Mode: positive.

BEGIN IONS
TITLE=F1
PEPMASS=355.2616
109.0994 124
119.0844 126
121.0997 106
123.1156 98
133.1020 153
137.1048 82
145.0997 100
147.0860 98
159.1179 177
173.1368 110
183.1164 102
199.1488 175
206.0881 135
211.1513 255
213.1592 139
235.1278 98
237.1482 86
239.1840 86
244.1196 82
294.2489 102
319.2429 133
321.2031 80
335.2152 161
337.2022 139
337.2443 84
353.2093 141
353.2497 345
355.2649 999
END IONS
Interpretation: The ion is C24H35O2+. A better scan would help confirm this. Retention 269 s.

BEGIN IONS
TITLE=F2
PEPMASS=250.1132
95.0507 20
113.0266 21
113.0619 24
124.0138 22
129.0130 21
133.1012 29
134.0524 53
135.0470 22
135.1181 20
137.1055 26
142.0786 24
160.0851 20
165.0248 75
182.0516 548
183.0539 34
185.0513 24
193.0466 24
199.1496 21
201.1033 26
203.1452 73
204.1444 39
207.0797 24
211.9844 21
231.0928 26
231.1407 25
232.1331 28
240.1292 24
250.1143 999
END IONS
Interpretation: Best ion formula, uncertain: C11H16N5S+. A better scan would help confirm this. Retention 270 s.

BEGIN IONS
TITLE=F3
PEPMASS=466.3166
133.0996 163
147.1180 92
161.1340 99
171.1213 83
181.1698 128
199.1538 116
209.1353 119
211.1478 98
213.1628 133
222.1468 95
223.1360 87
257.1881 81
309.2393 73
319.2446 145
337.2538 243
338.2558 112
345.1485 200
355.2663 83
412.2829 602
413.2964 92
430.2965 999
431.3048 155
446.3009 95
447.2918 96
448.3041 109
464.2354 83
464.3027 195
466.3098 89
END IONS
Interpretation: Likely glycocholic acid, CC(CCC(=O)NCC(=O)O)C1CCC2C3C(O)CC4CC(O)CCC4(C)C3CC(O)C12C or a close isomer (C26H43NO6, [M+H]+). (p = 0.81). Retention 261 s.
Candidates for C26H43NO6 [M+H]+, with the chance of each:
CC(CCC(=O)NCC(=O)O)C1CCC2C3(O)CCC4CC(O)CCC4(C)C3CC(O)C12C 0.07
glycohyocholic acid, CC(CCC(=O)NCC(=O)O)C1CCC2C3C(O)C(O)C4CC(O)CCC4(C)C3CCC12C 0.05
glycocholic acid, CC(CCC(=O)NCC(=O)O)C1CCC2C3C(O)CC4CC(O)CCC4(C)C3CC(O)C12C 0.04
other 0.84
Peak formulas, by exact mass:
147.1180 C11H15+
161.1340 C12H17+
211.1478 C16H19+
213.1628 C16H21+
319.2446 C24H31+
337.2538 C24H33O+
355.2663 C24H35O2+
430.2965 C26H40NO4+
431.3048 C26H41NO4+•
448.3041 C26H42NO5+

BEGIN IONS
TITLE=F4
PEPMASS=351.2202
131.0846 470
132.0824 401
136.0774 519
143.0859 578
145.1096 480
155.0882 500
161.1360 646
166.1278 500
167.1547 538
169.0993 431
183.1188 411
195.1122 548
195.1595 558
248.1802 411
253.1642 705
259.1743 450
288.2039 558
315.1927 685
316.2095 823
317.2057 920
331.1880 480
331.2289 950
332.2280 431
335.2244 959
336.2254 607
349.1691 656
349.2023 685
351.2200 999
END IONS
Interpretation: Best ion formula, uncertain: C20H31O5+. A better scan would help confirm this. Much of the strong signal is not assigned to this ion. Retention 271 s.

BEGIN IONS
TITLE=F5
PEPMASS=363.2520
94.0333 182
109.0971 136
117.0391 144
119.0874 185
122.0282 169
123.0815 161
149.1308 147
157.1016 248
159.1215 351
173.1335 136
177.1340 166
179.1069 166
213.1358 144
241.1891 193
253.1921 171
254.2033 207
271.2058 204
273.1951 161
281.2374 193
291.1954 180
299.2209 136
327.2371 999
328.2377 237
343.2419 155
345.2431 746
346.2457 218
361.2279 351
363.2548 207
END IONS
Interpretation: The ion is C22H35O4+. A better scan would help confirm this. Much of the strong signal is not assigned to this ion. Retention 263 s.

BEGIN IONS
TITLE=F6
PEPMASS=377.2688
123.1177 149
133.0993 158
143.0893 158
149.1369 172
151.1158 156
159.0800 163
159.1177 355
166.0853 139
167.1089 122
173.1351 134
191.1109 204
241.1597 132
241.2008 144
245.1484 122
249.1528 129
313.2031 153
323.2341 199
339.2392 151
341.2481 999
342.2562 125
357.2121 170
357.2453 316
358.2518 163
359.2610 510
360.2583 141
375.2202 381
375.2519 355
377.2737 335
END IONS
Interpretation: The ion is C23H37O4+. Retention 277 s.

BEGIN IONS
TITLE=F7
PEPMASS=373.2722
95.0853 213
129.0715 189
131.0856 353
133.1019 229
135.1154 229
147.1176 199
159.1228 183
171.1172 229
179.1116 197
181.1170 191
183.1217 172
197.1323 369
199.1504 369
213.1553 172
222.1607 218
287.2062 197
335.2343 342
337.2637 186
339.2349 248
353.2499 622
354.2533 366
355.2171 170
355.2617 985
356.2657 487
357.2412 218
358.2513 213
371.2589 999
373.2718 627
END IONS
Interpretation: Best ion formula, uncertain: C24H37O3+. A better scan would help confirm this. Retention 276 s.

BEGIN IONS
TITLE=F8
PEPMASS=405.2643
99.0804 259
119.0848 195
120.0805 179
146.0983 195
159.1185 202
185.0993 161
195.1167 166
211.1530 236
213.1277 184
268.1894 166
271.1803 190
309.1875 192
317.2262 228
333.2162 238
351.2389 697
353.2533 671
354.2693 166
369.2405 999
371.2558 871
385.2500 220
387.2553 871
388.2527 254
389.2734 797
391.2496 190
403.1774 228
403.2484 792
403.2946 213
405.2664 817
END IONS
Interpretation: Mass differences fit H2O to 387.2553. Low-mass fragments fit 159.1185 C12H15+. No confident formula. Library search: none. Retention 277 s.

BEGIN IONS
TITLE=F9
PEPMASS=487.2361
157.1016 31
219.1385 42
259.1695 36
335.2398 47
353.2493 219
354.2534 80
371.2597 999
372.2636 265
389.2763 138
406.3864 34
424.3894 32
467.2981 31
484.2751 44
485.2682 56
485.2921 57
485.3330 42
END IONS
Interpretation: Best ion formula, uncertain: C24H39O8S+. A better scan would help confirm this. Retention 274 s.

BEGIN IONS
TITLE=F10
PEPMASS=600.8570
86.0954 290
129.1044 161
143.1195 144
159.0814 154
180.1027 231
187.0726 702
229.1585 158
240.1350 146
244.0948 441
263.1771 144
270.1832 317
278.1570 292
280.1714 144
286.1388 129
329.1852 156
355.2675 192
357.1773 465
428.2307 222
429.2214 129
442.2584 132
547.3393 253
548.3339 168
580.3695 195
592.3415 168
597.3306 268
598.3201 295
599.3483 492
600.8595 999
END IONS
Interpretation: Low-mass fragments fit 143.1195 C7H15N2O+. No confident formula. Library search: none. Retention 277 s.

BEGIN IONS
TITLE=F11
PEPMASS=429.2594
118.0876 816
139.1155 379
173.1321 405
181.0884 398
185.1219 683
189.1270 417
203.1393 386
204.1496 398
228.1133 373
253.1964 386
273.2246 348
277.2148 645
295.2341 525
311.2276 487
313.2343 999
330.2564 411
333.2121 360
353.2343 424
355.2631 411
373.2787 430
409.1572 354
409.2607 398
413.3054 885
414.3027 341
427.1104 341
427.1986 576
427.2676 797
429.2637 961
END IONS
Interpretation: Best ion formula, uncertain: C24H38NaO5+. Another ion of the same compound would help confirm this. Much of the strong signal is not assigned to this ion. Retention 271 s.

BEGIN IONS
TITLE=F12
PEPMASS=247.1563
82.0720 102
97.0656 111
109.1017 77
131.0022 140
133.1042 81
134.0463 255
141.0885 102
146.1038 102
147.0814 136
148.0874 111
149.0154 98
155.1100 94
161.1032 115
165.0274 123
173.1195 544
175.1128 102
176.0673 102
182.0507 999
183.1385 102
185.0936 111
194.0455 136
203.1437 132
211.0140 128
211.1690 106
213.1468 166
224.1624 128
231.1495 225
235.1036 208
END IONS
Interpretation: Best ion formula, uncertain: C12H23O5+. A better scan would help confirm this. Much of the strong signal is not assigned to this ion. Retention 269 s.

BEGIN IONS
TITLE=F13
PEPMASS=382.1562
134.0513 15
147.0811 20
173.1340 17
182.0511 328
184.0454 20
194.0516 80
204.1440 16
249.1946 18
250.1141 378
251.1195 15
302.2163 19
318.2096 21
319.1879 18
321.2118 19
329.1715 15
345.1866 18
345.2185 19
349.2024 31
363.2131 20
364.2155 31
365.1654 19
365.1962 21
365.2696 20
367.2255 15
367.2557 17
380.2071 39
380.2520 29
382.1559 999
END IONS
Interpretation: Ion C16H24N5O4S+, likely [M+H]+ of C16H23N5O4S; structure open. Class: Purine nucleosides. (p = 0.75). Retention 276 s.
Candidates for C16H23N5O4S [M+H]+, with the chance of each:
CSc1nc(NCC=C(C)C)c2ncn(C3OC(CO)C(O)C3O)c2n1 0.38
C=C(C)CCNc1nc(SC)nc2c1ncn2C1OC(CO)C(O)C1O 0.11
other 0.51
Peak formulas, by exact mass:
147.0811 C10H11O+
173.1340 C13H17+
182.0511 C6H8N5S+
382.1559 C16H24N5O4S+ (precursor)

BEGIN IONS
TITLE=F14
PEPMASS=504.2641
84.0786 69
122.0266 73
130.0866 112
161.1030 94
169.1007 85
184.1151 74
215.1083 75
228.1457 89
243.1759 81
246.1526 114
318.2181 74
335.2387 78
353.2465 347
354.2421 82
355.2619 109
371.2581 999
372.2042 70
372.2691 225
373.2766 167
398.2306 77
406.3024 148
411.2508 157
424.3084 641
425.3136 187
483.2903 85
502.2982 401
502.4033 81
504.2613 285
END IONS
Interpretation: Best ion formula, uncertain: C24H42NO8S+. A better scan would help confirm this. Retention 273 s.

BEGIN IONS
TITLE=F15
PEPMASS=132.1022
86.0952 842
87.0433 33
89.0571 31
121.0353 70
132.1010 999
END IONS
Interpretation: The ion is C6H14NO2+. A better scan would help confirm this. Retention 273 s.

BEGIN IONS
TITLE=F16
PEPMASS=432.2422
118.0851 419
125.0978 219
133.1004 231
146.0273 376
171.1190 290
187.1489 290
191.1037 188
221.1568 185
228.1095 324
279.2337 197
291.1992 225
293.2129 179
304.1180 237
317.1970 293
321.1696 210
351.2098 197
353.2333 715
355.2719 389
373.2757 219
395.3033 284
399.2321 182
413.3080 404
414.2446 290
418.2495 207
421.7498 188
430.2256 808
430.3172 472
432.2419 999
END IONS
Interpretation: No confident formula. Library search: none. Retention 271 s.

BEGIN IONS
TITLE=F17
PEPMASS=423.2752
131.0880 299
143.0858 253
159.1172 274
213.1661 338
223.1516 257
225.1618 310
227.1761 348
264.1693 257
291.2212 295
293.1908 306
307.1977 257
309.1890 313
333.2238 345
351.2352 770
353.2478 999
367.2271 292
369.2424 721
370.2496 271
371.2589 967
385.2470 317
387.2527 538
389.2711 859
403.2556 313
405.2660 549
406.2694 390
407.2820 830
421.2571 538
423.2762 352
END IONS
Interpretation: Ion C24H39O6+, likely [M+H]+ of C24H38O6; structure open. Retention 272 s.

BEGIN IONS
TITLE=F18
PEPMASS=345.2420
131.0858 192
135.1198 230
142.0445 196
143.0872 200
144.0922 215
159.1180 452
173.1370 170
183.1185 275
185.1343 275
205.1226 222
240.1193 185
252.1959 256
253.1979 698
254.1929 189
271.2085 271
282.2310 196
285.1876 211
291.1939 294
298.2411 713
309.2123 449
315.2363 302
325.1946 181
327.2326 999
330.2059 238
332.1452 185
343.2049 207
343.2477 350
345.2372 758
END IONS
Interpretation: Mass differences fit H2O to 327.2326. Low-mass fragments fit 159.1180 C12H15+, 143.0872 C11H11+, 131.0858 C10H11+. No confident formula. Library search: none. Retention 263 s.

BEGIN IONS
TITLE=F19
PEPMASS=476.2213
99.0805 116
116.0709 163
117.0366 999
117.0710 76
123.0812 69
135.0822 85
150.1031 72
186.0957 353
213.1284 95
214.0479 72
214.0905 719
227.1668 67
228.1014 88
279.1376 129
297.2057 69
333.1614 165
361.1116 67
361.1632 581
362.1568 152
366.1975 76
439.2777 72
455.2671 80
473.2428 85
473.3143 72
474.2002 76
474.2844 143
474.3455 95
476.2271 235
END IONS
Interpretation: Low-mass fragments fit 117.0710 C9H9+, 116.0709 C5H10NO2+. No confident formula. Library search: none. Retention 267 s.

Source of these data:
Organism: Mus musculus
Acquired on: maXis
Preparation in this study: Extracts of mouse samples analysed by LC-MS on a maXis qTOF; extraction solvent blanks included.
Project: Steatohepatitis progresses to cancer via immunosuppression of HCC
Keywords: HCC, NAFLD, NASH
MassIVE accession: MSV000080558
